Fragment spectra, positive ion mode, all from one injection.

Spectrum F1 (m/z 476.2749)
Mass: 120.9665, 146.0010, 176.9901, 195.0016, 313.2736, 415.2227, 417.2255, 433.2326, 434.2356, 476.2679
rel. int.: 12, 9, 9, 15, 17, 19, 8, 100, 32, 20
label: -, C4H5NO3P+, -, -, C19H37O3+, C19H37NaO6P+ loss of C2H7NO, -, C19H39NaO7P+ loss of C2H5N, -, -
-> Tentatively the lipid LPE 16:0 (C21H44NO7P, [M+Na]+). (p = 0.59). Eluted at 16.7 min.

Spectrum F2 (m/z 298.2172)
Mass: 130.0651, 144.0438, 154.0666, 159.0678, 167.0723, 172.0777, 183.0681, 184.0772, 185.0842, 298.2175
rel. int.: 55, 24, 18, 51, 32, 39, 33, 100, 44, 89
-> Low-mass fragments fit 130.0651 C9H8N+. Commonly read as 130.0651 (indole methylene), though other structures fit. No confident formula. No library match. Eluted at 16.7 min.

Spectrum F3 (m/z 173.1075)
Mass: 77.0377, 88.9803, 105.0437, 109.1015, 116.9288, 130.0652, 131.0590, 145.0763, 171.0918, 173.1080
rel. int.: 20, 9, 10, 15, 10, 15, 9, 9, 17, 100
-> Tentative composition C11H13N2+. Eluted at 16.7 min.

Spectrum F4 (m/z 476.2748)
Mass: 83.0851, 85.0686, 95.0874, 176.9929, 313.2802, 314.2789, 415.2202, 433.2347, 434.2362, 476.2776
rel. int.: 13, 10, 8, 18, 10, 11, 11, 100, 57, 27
label: C6H11+, -, -, C3H7NaO5P+, -, -, -, C19H39NaO7P+ loss of C2H5N, -, C21H44NNaO7P+ precursor
-> Tentatively the lipid LPE 16:0 (C21H44NO7P, [M+Na]+). A better scan would help confirm this. (p = 0.69). Eluted at 16.7 min.

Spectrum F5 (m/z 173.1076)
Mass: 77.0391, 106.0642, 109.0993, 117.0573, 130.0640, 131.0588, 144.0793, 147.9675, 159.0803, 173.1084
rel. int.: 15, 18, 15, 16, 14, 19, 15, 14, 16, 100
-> Composition C11H13N2+; not identified further. A better scan would help confirm this. Eluted at 16.7 min.

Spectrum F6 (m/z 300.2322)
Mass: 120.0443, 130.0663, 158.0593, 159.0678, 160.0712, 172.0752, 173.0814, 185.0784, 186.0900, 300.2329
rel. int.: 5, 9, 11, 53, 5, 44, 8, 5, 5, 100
label: C7H6NO+, -, C10H8NO+, C10H9NO+•, -, C11H10NO+, -, -, -, C20H30NO+ precursor
-> Tentative composition C20H30NO+. A better scan would help confirm this. (p = 0.90). Eluted at 16.7 min.
Chance of each structure for C20H29NO [M+H]+: 2-Undecyl-4(1H)-quinolinone, CCCCCCCCCCCc1cc(=O)c2ccccc2[nH]1 (27%); 1-methyl-2-n-decylquinolin-4(1h)-one, CCCCCCCCCCc1cc(=O)c2ccccc2n1C (6%); none of these (67%)

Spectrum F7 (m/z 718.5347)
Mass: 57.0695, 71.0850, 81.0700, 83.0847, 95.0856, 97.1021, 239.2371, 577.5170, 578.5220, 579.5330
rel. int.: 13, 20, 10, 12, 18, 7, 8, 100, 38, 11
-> Neutral losses: C2H8NO4P to 577.5170. Low-mass fragments fit 95.0856 C7H11+, 81.0700 C6H9+, 71.0850 C5H11+, 57.0695 C4H9+. No confident formula. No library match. Eluted at 16.7 min.

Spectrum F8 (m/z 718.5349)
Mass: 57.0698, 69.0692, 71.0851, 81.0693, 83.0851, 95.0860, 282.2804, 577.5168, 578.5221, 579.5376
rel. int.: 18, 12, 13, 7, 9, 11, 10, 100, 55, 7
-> Neutral losses: C2H8NO4P to 577.5168. Low-mass fragments fit 95.0860 C7H11+, 83.0851 C6H11+, 71.0851 C5H11+, 57.0698 C4H9+. No confident formula. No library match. Eluted at 16.7 min.

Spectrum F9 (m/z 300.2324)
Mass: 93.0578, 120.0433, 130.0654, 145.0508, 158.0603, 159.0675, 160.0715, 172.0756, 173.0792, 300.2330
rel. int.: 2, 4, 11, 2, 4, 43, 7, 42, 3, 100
label: -, -, C9H8N+, -, C10H8NO+, C10H9NO+•, -, C11H10NO+, -, C20H30NO+ precursor
-> [M+H]+ of C20H29NO; a weak lead is 2-Undecyl-4(1H)-quinolinone, CCCCCCCCCCCc1cc(=O)c2ccccc2[nH]1 or something close to it. (p = 0.57). Eluted at 16.7 min.
Chance of each structure for C20H29NO [M+H]+: 2-Undecyl-4(1H)-quinolinone, CCCCCCCCCCCc1cc(=O)c2ccccc2[nH]1 (57%); none of these (43%)

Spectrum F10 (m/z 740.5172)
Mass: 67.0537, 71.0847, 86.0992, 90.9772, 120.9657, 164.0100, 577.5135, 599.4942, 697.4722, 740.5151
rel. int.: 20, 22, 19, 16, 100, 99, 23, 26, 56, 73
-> No confident formula. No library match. Eluted at 16.7 min.

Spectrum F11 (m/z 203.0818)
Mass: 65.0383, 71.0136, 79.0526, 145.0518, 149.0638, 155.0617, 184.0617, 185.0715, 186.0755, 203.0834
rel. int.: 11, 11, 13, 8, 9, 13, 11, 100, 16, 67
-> Neutral losses: H2O to 185.0715. Tentative formulas, best first: C11H11N2O2+ (33% of fragment height). If right, neutral C11H10N2O2, [M+H]+. If C11H11N2O2+: fragment formulas: 185.0715 C11H9N2O+, 71.0136 C3H3O2+, 65.0383 C5H5+. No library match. Eluted at 16.8 min.

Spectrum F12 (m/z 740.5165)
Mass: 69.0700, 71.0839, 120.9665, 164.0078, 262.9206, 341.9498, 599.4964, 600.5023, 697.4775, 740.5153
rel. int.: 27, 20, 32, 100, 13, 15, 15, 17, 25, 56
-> Neutral losses: C2H8NO4P to 599.4964. Low-mass fragments fit 69.0700 C5H9+. No confident formula. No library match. Eluted at 16.8 min.

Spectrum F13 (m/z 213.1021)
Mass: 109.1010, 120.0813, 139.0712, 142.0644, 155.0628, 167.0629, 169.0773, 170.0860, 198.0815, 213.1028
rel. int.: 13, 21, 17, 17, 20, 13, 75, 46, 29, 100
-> Composition C13H13N2O+; not identified further. A better scan would help confirm this. Eluted at 16.8 min.

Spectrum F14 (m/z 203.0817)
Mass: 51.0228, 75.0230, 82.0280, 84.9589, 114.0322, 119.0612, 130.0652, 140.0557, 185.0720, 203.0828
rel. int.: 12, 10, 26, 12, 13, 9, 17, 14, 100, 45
label: C4H3+, -, C4H4NO+, -, -, C7H7N2+ loss of C4H4O2, C9H8N+ loss of C2H3NO2, -, C11H9N2O+ loss of H2O, C11H11N2O2+ precursor
-> [M+H]+ of C11H10N2O2, probably Vasicinone, O=c1c2ccccc2nc2n1CCC2O. (p = 0.71). Eluted at 16.8 min.
Chance of each structure for C11H10N2O2 [M+H]+: Vasicinone, O=c1c2ccccc2nc2n1CCC2O (71%); none of these (29%)

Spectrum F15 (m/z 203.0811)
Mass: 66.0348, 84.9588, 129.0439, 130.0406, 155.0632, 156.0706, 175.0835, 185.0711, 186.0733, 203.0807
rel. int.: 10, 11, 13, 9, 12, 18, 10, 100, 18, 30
label: C4H4N+, -, -, -, -, -, -, C11H9N2O+ loss of H2O, -, C11H11N2O2+ precursor
-> Tentative composition C11H11N2O2+. (p = 0.62). Eluted at 16.8 min.

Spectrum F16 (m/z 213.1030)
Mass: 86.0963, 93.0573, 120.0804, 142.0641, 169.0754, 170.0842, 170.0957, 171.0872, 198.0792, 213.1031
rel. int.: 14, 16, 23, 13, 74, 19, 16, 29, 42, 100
label: -, C6H7N+•, C8H10N+ loss of C5H3NO, -, C11H9N2+ loss of C2H4O, C11H10N2+•, C12H12N+ loss of HNCO, -, C12H10N2O+•, C13H13N2O+ precursor
-> Likely formula C13H12N2O ([M+H]+, ion C13H13N2O+). (p = 0.86). Eluted at 16.8 min.
Chance of each structure for C13H12N2O [M+H]+: Harmine, COc1ccc2c(c1)[nH]c1c(C)nccc12 (29%); 6-Methoxyharman, COc1ccc2[nH]c3c(C)nccc3c2c1 (9%); 7-methoxy-1-methyl-2H-pyrido[3,4-b]indole, COc1ccc2c3cc[nH]c(C)c-3nc2c1 (3%); none of these (59%)

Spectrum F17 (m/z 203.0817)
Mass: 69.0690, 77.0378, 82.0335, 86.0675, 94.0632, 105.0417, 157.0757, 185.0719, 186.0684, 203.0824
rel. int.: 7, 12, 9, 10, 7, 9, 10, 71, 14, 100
label: -, C6H5+ phenyl, -, -, -, -, C10H9N2+ loss of CH2O2, C11H9N2O+ loss of H2O, -, C11H11N2O2+ precursor
-> [M+H]+ of C11H10N2O2, probably Vasicinone, O=c1c2ccccc2nc2n1CCC2O. (p = 0.71). Eluted at 16.8 min.
Chance of each structure for C11H10N2O2 [M+H]+: Vasicinone, O=c1c2ccccc2nc2n1CCC2O (71%); none of these (29%)

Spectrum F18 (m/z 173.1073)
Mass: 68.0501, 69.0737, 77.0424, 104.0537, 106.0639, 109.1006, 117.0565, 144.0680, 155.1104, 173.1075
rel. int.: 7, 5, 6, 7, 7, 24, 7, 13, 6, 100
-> Tentative composition C11H13N2+. Eluted at 16.9 min.

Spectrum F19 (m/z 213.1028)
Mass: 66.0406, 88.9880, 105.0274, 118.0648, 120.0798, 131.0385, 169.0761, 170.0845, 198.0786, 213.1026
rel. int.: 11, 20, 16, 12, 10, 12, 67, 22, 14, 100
label: -, -, -, C8H8N+ loss of C5H5NO, -, -, C11H9N2+ loss of C2H4O, C11H10N2+•, C12H10N2O+•, C13H13N2O+ precursor
-> [M+H]+ of C13H12N2O; a weak lead is Harmine, COc1ccc2c(c1)[nH]c1c(C)nccc12 or something close to it. (p = 0.60). Eluted at 16.9 min.
Chance of each structure for C13H12N2O [M+H]+: Harmine, COc1ccc2c(c1)[nH]c1c(C)nccc12 (39%); 6-Methoxyharman, COc1ccc2[nH]c3c(C)nccc3c2c1 (11%); none of these (50%)

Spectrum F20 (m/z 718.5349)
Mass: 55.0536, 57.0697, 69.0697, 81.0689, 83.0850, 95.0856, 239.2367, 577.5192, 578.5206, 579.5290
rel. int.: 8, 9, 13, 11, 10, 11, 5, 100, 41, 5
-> Low-mass fragments fit 95.0856 C7H11+, 83.0850 C6H11+, 69.0697 C5H9+, 57.0697 C4H9+. No confident formula. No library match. Eluted at 16.9 min.

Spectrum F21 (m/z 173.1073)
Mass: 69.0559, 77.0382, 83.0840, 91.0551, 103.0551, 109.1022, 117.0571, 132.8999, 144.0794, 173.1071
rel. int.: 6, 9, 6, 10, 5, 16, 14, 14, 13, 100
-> Tentative composition C11H13N2+. Eluted at 16.9 min.

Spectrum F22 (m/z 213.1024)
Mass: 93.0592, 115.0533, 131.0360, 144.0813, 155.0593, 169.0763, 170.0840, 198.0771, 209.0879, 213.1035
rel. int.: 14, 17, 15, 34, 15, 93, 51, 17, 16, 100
label: -, -, C8H5NO+•, C10H10N+ loss of C3H3NO, -, C11H9N2+ loss of C2H4O, C11H10N2+•, -, -, C13H13N2O+ precursor
-> [M+H]+ of C13H12N2O; a weak lead is Harmine, COc1ccc2c(c1)[nH]c1c(C)nccc12 or something close to it. A better scan would help confirm this. (p = 0.55). Eluted at 16.9 min.
Chance of each structure for C13H12N2O [M+H]+: Harmine, COc1ccc2c(c1)[nH]c1c(C)nccc12 (35%); 6-Methoxyharman, COc1ccc2[nH]c3c(C)nccc3c2c1 (12%); 7-methoxy-1-methyl-2H-pyrido[3,4-b]indole, COc1ccc2c3cc[nH]c(C)c-3nc2c1 (4%); none of these (49%)

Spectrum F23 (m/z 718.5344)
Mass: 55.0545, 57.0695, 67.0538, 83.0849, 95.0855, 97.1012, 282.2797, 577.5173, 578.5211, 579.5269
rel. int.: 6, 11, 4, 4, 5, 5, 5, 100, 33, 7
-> Neutral losses: C2H8NO4P to 577.5173. Low-mass fragments fit 97.1012 C7H13+, 57.0695 C4H9+, 55.0545 C4H7+. No confident formula. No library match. Eluted at 16.9 min.

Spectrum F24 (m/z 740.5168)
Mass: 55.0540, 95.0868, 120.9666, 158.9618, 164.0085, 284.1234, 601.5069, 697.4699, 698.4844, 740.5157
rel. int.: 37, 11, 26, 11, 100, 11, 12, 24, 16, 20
label: C4H7+, -, -, -, C2H8NNaO4P+, -, -, -, -, C39H76NNaO8P+ precursor
-> Tentatively the lipid PE 34:1 (C39H76NO8P, [M+Na]+). A better scan would help confirm this. (p = 0.69). Eluted at 17.0 min.

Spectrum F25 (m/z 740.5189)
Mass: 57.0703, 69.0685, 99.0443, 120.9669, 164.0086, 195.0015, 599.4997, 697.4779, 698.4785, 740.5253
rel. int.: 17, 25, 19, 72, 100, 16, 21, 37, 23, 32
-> Probably PE 34:1, C39H76NO8P, as [M+Na]+. Eluted at 17.0 min.

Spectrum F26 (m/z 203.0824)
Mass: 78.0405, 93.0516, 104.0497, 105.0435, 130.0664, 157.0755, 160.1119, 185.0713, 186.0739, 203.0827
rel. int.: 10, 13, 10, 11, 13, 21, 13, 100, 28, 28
label: -, -, C7H6N+ loss of C4H5NO2, -, -, C10H9N2+ loss of CH2O2, -, C11H9N2O+ loss of H2O, -, C11H11N2O2+ precursor
-> [M+H]+ of C11H10N2O2, probably Vasicinone, O=c1c2ccccc2nc2n1CCC2O. A better scan would help confirm this. (p = 0.79). Eluted at 17.0 min.
Chance of each structure for C11H10N2O2 [M+H]+: Vasicinone, O=c1c2ccccc2nc2n1CCC2O (79%); none of these (21%)

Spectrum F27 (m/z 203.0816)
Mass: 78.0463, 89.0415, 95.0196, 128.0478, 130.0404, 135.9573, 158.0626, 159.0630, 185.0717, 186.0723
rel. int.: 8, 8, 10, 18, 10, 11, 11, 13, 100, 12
label: -, -, -, -, -, -, -, -, C11H9N2O+ loss of H2O, -
-> [M+H]+ of C11H10N2O2, probably Vasicinone, O=c1c2ccccc2nc2n1CCC2O. (p = 0.71). Eluted at 17.0 min.
Chance of each structure for C11H10N2O2 [M+H]+: Vasicinone, O=c1c2ccccc2nc2n1CCC2O (71%); none of these (29%)

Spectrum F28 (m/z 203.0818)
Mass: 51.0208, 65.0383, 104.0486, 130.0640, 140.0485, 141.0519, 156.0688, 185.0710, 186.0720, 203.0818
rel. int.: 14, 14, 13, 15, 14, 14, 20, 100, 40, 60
label: -, C5H5+, -, -, -, -, C10H8N2+•, C11H9N2O+ loss of H2O, -, C11H11N2O2+ precursor
-> [M+H]+ of C11H10N2O2; best candidate, uncertain: Vasicinone, O=c1c2ccccc2nc2n1CCC2O. (p = 0.67). Eluted at 17.0 min.
Chance of each structure for C11H10N2O2 [M+H]+: Vasicinone, O=c1c2ccccc2nc2n1CCC2O (67%); none of these (33%)

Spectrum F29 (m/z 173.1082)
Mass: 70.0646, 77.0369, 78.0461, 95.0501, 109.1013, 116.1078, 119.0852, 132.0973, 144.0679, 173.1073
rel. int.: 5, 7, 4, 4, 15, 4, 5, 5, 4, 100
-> Tentative composition C11H13N2+. A better scan would help confirm this. Eluted at 17.1 min.

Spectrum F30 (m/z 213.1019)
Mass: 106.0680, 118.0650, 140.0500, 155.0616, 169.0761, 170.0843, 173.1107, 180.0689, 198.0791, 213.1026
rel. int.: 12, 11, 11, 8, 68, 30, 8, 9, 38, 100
label: -, C8H8N+ loss of C5H5NO, C10H6N+ loss of C3H7NO, -, C11H9N2+ loss of C2H4O, C11H10N2+•, -, C12H8N2+•, C12H10N2O+•, C13H13N2O+ precursor
-> [M+H]+ of C13H12N2O, probably Harmine, COc1ccc2c(c1)[nH]c1c(C)nccc12. Likely class: Harmala alkaloids. (p = 0.82). Eluted at 17.1 min.
Chance of each structure for C13H12N2O [M+H]+: Harmine, COc1ccc2c(c1)[nH]c1c(C)nccc12 (82%); none of these (18%)

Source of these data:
Organism: Pseudomonas aeruginosa
Mass spectrometer: timsTOF Pro
Method: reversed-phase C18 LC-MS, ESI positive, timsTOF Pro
Material: bacterial cell pellet
Strain: isolate CH4528
Extract: methanol
Medium: LB medium
Time: grown to OD600 about 2
Title: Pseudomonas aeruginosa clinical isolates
